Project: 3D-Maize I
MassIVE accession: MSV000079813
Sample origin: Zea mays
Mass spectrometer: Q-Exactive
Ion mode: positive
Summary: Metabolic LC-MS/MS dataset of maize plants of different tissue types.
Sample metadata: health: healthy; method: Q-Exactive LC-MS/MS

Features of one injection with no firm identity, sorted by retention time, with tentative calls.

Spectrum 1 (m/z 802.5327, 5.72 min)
# major, > 20 %
86.0970 [C5H12N+], 146.9818 [C2H5NaO4P+], 184.0761 [C12H10NO+], 619.4692 [C32H69NaO7P+ (loss of C12H9NO)], 743.4611, 802.5347 [C44H78NNaO8P+ precursor]
# minor, ≤ 20 %
81.0705 [C6H9+], 93.0705 [C7H9+], 95.0871, 597.4864, 620.4740, 621.4837, 744.4653, 745.4747
What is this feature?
Composition C44H78NNaO8P+; not identified further. Likely class: Glycerophospholipids. Estimated probability 0.97.

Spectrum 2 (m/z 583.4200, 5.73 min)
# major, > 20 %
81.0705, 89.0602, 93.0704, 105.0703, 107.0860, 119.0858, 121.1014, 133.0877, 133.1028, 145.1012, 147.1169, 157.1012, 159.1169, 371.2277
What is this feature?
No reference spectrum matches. No confident formula. By mass alone: 159.1169 C12H15+, 157.1012 C12H13+, 147.1169 C11H15+, 145.1012 C11H13+, 121.1014 C9H13+, 119.0858 C9H11+, 107.0860 C8H11+, 105.0703 C8H9+, 93.0704 C7H9+, 89.0602 C4H9O2+, 81.0705 C6H9+. Possible markers: 89.0602 (polyethylene glycol unit).

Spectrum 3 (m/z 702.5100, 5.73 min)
# major, > 20 %
81.0705 [C6H9+], 95.0860 [C7H11+], 573.4875 [C37H65O4+ (loss of CH8NO4P)], 574.4910, 575.5023
# minor, ≤ 20 %
79.0548 [C6H7+], 83.0861 [C6H11+], 85.1017 [C6H13+], 93.0704 [C7H9+], 107.0860 [C8H11+], 109.1015 [C8H13+], 121.1014 [C9H13+], 123.1170 [C9H15+], 169.0260 [C4H10O5P+]
Annotation?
Tentative composition C38H73NO8P+. Estimated probability 0.68.
Possible structures for C38H69O8P [M+NH4]+ (probability): CCC=CCC=CCC=CCCCCCCCC(=O)OC(COC(=O)CCCCCCCCCCCCCCC)COP(=O)(O)OC 13% | none of these 87%

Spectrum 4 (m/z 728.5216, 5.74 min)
# major, > 20 %
81.0705 [C6H9+], 95.0860 [C7H11+], 599.5029, 600.5065
# minor, ≤ 20 %
79.0548 [C6H7+], 93.0704 [C7H9+], 107.0858 [C8H11+], 109.1015 [C8H13+], 121.1014 [C9H13+], 123.1170 [C9H15+], 169.0261 [C4H10O5P+], 573.4873, 598.4918, 601.5137
What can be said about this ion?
Tentative composition C40H75NO8P+. Estimated probability 0.85.

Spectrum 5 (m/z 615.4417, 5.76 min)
# major, > 20 %
93.0704 [C7H9+], 95.0860 [C7H11+], 105.0702 [C8H9+], 107.0860 [C8H11+], 119.0858 [C9H11+], 121.1014 [C9H13+], 133.1013 [C10H13+], 145.1014 [C11H13+], 151.0754 [C9H11O2+], 157.1012 [C12H13+], 165.0910 [C10H13O2+], 181.1226 [C11H17O2+], 221.1571, 615.4404 [C41H59O4+ precursor]
Annotation?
Tentative composition C41H59O4+. Estimated probability 0.64.

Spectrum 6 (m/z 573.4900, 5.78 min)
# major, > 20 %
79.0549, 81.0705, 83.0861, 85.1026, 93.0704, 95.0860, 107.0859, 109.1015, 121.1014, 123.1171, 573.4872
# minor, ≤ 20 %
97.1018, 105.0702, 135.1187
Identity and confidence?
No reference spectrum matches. No confident formula. By mass alone: 123.1171 C9H15+, 121.1014 C9H13+, 109.1015 C8H13+, 107.0859 C8H11+, 105.0702 C8H9+, 97.1018 C7H13+, 95.0860 C7H11+, 93.0704 C7H9+, 83.0861 C6H11+, 81.0705 C6H9+, 79.0549 C6H7+.

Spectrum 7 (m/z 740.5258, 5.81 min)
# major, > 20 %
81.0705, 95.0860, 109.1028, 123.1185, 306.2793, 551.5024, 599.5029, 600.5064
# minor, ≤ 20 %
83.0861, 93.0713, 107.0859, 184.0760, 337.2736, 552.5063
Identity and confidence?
Composition C41H75NO8P+; not identified further.

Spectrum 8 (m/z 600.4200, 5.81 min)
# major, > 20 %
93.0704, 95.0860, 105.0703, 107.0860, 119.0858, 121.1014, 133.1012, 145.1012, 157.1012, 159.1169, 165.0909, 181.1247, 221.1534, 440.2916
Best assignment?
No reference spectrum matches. No confident formula. By mass alone: 159.1169 C12H15+, 157.1012 C12H13+, 145.1012 C11H13+, 133.1012 C10H13+, 121.1014 C9H13+, 119.0858 C9H11+, 107.0860 C8H11+, 105.0703 C8H9+, 95.0860 C7H11+, 93.0704 C7H9+.

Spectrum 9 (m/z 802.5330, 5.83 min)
# major, > 20 %
86.0980, 137.0617, 146.9839 [C4H4O4P+], 277.1850, 613.4460, 614.4503, 619.4700, 743.4617 [C41H69NaO8P+ (loss of C3H9N)], 802.5377 [C44H78NNaO8P+ precursor]
# minor, ≤ 20 %
81.0714, 95.0872, 184.0763 [C12H10NO+], 620.4713, 621.4820
Which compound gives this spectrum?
Likely the lipid PC 36:5 (C44H78NO8P, [M+Na]+). Estimated probability 0.85.

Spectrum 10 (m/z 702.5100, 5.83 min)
# major, > 20 %
81.0705 [C6H9+], 95.0860 [C7H11+], 573.4875 [C37H65O4+ (loss of CH8NO4P)], 574.4910, 575.5023
# minor, ≤ 20 %
79.0548 [C6H7+], 83.0861 [C6H11+], 85.1017 [C6H13+], 93.0704 [C7H9+], 107.0859 [C8H11+], 109.1015 [C8H13+], 121.1014 [C9H13+], 123.1170 [C9H15+], 169.0260 [C4H10O5P+]
Which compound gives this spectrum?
Tentative composition C38H73NO8P+. Estimated probability 0.68.
Possible structures for C38H69O8P [M+NH4]+ (probability): CCC=CCC=CCC=CCCCCCCCC(=O)OC(COC(=O)CCCCCCCCCCCCCCC)COP(=O)(O)OC 13% | none of these 87%

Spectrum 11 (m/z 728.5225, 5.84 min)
# major, > 20 %
81.0705 [C6H9+], 95.0860 [C7H11+], 573.4875 [C37H65O4+ (loss of C3H10NO4P)], 599.5028, 600.5067
# minor, ≤ 20 %
79.0549 [C6H7+], 93.0704 [C7H9+], 107.0859 [C8H11+], 109.1015 [C8H13+], 121.1014 [C9H13+], 123.1171 [C9H15+], 169.0260 [C4H10O5P+], 598.4918, 601.5142
Which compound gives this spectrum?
Tentative composition C40H75NO8P+. Estimated probability 0.85.

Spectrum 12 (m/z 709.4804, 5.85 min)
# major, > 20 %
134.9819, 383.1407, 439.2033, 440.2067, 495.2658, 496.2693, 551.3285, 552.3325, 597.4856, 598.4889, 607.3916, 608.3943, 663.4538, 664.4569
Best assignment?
Tentative composition C38H71NaO8P+. A better scan would help confirm this. Much of the strong signal is not assigned to this ion.

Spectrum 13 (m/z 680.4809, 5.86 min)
# major, > 20 %
383.1404, 439.2033 [C26H32O4P+], 495.2660 [C30H40O4P+ (loss of C12H27N)], 496.2692, 551.3283 [C34H48O4P+ (loss of C8H19N)], 607.3912 [C38H56O4P+ (loss of C4H11N)], 608.3942, 663.4532 [C42H64O4P+ (loss of NH3)]
# minor, ≤ 20 %
327.0778, 384.1438, 440.2068, 552.3319, 609.3969, 664.4576
Identity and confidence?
[M+NH4]+ of C42H63O4P, probably Tris(2,4-di-tert-butylphenyl)phosphate, CC(C)(C)c1ccc(OP(=O)(Oc2ccc(C(C)(C)C)cc2C(C)(C)C)Oc2ccc(C(C)(C)C)cc2C(C)(C)C)c(C(C)(C)C)c1. Likely class: Organic phosphoric acids and derivatives. Estimated probability 0.86.
Possible structures for C42H63O4P [M+NH4]+ (probability): Tris(2,4-di-tert-butylphenyl)phosphate, CC(C)(C)c1ccc(OP(=O)(Oc2ccc(C(C)(C)C)cc2C(C)(C)C)Oc2ccc(C(C)(C)C)cc2C(C)(C)C)c(C(C)(C)C)c1 86% | none of these 14%

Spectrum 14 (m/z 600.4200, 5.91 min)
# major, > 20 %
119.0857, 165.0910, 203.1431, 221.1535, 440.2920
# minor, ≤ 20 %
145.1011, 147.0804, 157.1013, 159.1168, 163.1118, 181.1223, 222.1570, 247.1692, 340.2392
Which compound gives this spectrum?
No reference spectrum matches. No confident formula. By mass alone: 163.1118 C11H15O+, 159.1168 C12H15+, 157.1013 C12H13+, 147.0804 C10H11O+, 145.1011 C11H13+, 119.0857 C9H11+.

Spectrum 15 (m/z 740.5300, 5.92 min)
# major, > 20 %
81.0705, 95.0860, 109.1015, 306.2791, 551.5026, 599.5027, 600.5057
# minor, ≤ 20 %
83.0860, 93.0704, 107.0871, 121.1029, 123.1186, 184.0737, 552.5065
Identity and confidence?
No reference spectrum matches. No confident formula. By mass alone: 109.1015 C8H13+, 95.0860 C7H11+, 93.0704 C7H9+, 83.0860 C6H11+, 81.0705 C6H9+.

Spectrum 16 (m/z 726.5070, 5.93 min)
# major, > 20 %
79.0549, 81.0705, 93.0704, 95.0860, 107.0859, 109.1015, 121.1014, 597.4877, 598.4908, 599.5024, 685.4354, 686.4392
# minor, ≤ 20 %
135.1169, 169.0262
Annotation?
Composition C40H73NO8P+; not identified further.

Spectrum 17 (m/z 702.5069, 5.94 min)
# major, > 20 %
81.0705 [C6H9+], 95.0860 [C7H11+], 109.1016 [C8H13+], 573.4875 [C37H65O4+ (loss of CH8NO4P)], 574.4908, 575.5022
# minor, ≤ 20 %
79.0548 [C6H7+], 83.0861 [C6H11+], 85.1017 [C6H13+], 93.0703 [C7H9+], 107.0859 [C8H11+], 121.1014 [C9H13+], 123.1169 [C9H15+], 169.0260 [C4H10O5P+]
Identity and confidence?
Tentative composition C38H73NO8P+. Estimated probability 0.68.
Possible structures for C38H69O8P [M+NH4]+ (probability): CCC=CCC=CCC=CCCCCCCCC(=O)OC(COC(=O)CCCCCCCCCCCCCCC)COP(=O)(O)OC 13% | none of these 87%

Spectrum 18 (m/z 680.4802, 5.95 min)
# major, > 20 %
383.1404, 439.2031 [C26H32O4P+], 495.2656 [C30H40O4P+ (loss of C12H27N)], 496.2690, 551.3281 [C34H48O4P+ (loss of C8H19N)], 552.3315, 607.3907 [C38H56O4P+ (loss of C4H11N)], 663.4529
# minor, ≤ 20 %
327.0775, 384.1439, 440.2062, 497.2725, 608.3938, 664.4565
Annotation?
[M+NH4]+ of C42H63O4P, probably Tris(2,4-di-tert-butylphenyl)phosphate, CC(C)(C)c1ccc(OP(=O)(Oc2ccc(C(C)(C)C)cc2C(C)(C)C)Oc2ccc(C(C)(C)C)cc2C(C)(C)C)c(C(C)(C)C)c1. Likely class: Organic phosphoric acids and derivatives. Estimated probability 0.86.
Possible structures for C42H63O4P [M+NH4]+ (probability): Tris(2,4-di-tert-butylphenyl)phosphate, CC(C)(C)c1ccc(OP(=O)(Oc2ccc(C(C)(C)C)cc2C(C)(C)C)Oc2ccc(C(C)(C)C)cc2C(C)(C)C)c(C(C)(C)C)c1 86% | none of these 14%

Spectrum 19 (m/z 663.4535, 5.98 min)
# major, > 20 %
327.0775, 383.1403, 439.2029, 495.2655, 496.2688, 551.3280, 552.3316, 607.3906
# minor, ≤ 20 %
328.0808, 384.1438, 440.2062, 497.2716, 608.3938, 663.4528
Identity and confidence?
Composition C42H64O4P+; not identified further.

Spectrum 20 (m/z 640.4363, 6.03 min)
# major, > 20 %
81.0713, 93.0704 [C7H9+], 105.0703 [C8H9+], 107.0858 [C8H11+], 119.0858 [C9H11+], 121.1014 [C9H13+], 131.0857 [C10H11+], 133.1013 [C10H13+], 135.1186, 145.1012 [C11H13+], 157.1012 [C12H13+], 159.1169 [C12H15+], 171.1168 [C13H15+], 173.1326 [C13H17+]
Annotation?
Tentative composition C42H58NO4+. Estimated probability 0.72.

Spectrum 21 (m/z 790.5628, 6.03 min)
# major, > 20 %
85.0776, 111.0935, 128.1202
# minor, ≤ 20 %
83.0619, 86.0811, 101.0714, 126.1045, 127.1066, 128.0838, 129.0678, 129.1042, 129.1222, 130.0997, 184.0764 [C12H10NO+]
What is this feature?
Tentative composition C42H81NO10P+. A better scan would help confirm this. Estimated probability 0.59.

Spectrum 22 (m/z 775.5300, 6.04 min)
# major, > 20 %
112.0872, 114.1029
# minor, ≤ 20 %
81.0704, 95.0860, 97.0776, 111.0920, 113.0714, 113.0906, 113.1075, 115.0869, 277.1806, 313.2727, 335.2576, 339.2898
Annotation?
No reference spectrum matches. No confident formula. By mass alone: 114.1029 C5H12N3+, 113.1075 C6H13N2+, 112.0872 C5H10N3+, 111.0920 C6H11N2+.

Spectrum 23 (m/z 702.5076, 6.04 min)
# major, > 20 %
81.0705 [C6H9+], 95.0860 [C7H11+], 573.4875 [C37H65O4+ (loss of CH8NO4P)], 574.4909, 575.5026
# minor, ≤ 20 %
83.0861 [C6H11+], 85.1017 [C6H13+], 93.0704 [C7H9+], 107.0859 [C8H11+], 109.1015 [C8H13+], 121.1014 [C9H13+], 123.1171 [C9H15+], 169.0260 [C4H10O5P+], 495.2659
Identity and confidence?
Tentative composition C38H73NO8P+. Estimated probability 0.68.
Possible structures for C38H69O8P [M+NH4]+ (probability): CCC=CCC=CCC=CCCCCCCCC(=O)OC(COC(=O)CCCCCCCCCCCCCCC)COP(=O)(O)OC 13% | none of these 87%

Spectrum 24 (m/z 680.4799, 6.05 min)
# major, > 20 %
383.1405 [C22H24O4P+], 439.2032 [C26H32O4P+], 440.2065, 495.2657 [C30H40O4P+ (loss of C12H27N)], 496.2691, 551.3281 [C34H48O4P+ (loss of C8H19N)], 552.3318, 607.3909 [C38H56O4P+ (loss of C4H11N)], 608.3942, 663.4534 [C42H64O4P+ (loss of NH3)], 664.4565
# minor, ≤ 20 %
327.0778, 384.1438, 609.3978
Identity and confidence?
[M+NH4]+ of C42H63O4P, probably Tris(2,4-di-tert-butylphenyl)phosphate, CC(C)(C)c1ccc(OP(=O)(Oc2ccc(C(C)(C)C)cc2C(C)(C)C)Oc2ccc(C(C)(C)C)cc2C(C)(C)C)c(C(C)(C)C)c1. Likely class: Organic phosphoric acids and derivatives. Estimated probability 0.86.
Possible structures for C42H63O4P [M+NH4]+ (probability): Tris(2,4-di-tert-butylphenyl)phosphate, CC(C)(C)c1ccc(OP(=O)(Oc2ccc(C(C)(C)C)cc2C(C)(C)C)Oc2ccc(C(C)(C)C)cc2C(C)(C)C)c(C(C)(C)C)c1 86% | none of these 14%

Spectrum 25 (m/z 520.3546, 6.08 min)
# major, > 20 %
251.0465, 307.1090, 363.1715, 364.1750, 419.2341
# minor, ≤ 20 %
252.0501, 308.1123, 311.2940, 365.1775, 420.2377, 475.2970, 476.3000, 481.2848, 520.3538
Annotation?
Tentative composition C30H51NO4P+.

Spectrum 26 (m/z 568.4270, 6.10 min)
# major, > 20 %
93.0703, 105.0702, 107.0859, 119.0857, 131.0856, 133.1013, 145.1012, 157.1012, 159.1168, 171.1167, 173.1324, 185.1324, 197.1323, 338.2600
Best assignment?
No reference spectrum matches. Tentative formulas, best first: C38H54N3O+ 0.13. By mass alone: 173.1324 C13H17+, 171.1167 C13H15+, 159.1168 C12H15+, 157.1012 C12H13+, 145.1012 C11H13+, 133.1013 C10H13+, 131.0856 C10H11+, 119.0857 C9H11+, 107.0859 C8H11+, 105.0702 C8H9+, 93.0703 C7H9+.

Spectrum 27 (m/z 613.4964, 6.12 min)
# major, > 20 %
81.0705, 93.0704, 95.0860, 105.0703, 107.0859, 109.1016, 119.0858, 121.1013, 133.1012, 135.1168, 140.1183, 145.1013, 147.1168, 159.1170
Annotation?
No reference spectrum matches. No confident formula. By mass alone: 159.1170 C12H15+, 147.1168 C11H15+, 145.1013 C11H13+, 140.1183 C7H14N3+, 135.1168 C10H15+, 133.1012 C10H13+, 121.1013 C9H13+, 119.0858 C9H11+, 109.1016 C8H13+, 107.0859 C8H11+, 105.0703 C8H9+, 95.0860 C7H11+, 93.0704 C7H9+, 81.0705 C6H9+.

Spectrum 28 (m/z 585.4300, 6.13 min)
# major, > 20 %
93.0705 [C7H9+], 105.0703 [C8H9+], 107.0858 [C8H11+], 111.0920, 112.0872, 119.0859 [C9H11+], 121.1015 [C9H13+], 133.1013 [C10H13+], 145.1012 [C11H13+]
# minor, ≤ 20 %
81.0705 [C6H9+], 109.1015 [C8H13+], 147.1168 [C11H15+], 157.1012 [C12H13+], 159.1170 [C12H15+]
Identity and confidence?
Tentatively Antheraxanthin, CC(C=CC=C(C)C=CC1=C(C)CC(O)CC1(C)C)=CC=CC=C(C)C=CC=C(C)C=CC12OC1(C)CC(O)CC2(C)C (C40H56O3, [M+H]+). Likely class: Prenol lipids. Estimated probability 0.51.
Possible structures for C40H56O3 [M+H]+ (probability): Antheraxanthin, CC(C=CC=C(C)C=CC1=C(C)CC(O)CC1(C)C)=CC=CC=C(C)C=CC=C(C)C=CC12OC1(C)CC(O)CC2(C)C 51% | Flavoxanthin, CC(C=CC=C(C)C=CC1C(C)=CC(O)CC1(C)C)=CC=CC=C(C)C=CC=C(C)C1C=C2C(C)(C)CC(O)CC2(C)O1 14% | CC(C=CC=C(C)C=CC1C(C)=CC(O)CC1(C)C)=CC=CC=C(C)C=CC=C(C)C=CC1(O)C(C)=CC(O)CC1(C)C 7% | none of these 28%

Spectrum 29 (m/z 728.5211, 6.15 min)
# major, > 20 %
81.0705 [C6H9+], 95.0860 [C7H11+], 109.1015 [C8H13+], 573.4872, 599.5025, 600.5062
# minor, ≤ 20 %
79.0549 [C6H7+], 93.0703 [C7H9+], 107.0858 [C8H11+], 121.1013 [C9H13+], 123.1170 [C9H15+], 169.0261 [C4H10O5P+], 598.4914, 601.5128
What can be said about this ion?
Tentative composition C40H75NO8P+. Estimated probability 0.85.
